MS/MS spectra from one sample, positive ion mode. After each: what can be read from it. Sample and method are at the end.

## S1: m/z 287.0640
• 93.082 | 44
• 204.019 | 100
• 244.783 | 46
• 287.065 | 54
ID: The ion is C9H16KN2O6+. Another ion of the same compound would help confirm this. Eluted at 367 s. Collision energy 35.

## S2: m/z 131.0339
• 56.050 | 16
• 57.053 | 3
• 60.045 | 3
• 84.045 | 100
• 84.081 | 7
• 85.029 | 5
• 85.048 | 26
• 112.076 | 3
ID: Ion C5H7O4+, likely [M+H]+ of C5H6O4; structure open. Much of the strong signal is not assigned to this ion. The spectrum may be mixed. Eluted at 367 s. Collision energy 35.

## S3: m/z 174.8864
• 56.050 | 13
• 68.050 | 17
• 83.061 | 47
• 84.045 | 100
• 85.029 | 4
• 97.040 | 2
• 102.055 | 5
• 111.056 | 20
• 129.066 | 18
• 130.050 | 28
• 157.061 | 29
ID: Unknown. The spectrum may be mixed. Eluted at 367 s. Collision energy 35.

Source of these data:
Organism or sample type: Vibrio cholerae
Mass spectrometer: Thermo Fusion Orbitrap
Study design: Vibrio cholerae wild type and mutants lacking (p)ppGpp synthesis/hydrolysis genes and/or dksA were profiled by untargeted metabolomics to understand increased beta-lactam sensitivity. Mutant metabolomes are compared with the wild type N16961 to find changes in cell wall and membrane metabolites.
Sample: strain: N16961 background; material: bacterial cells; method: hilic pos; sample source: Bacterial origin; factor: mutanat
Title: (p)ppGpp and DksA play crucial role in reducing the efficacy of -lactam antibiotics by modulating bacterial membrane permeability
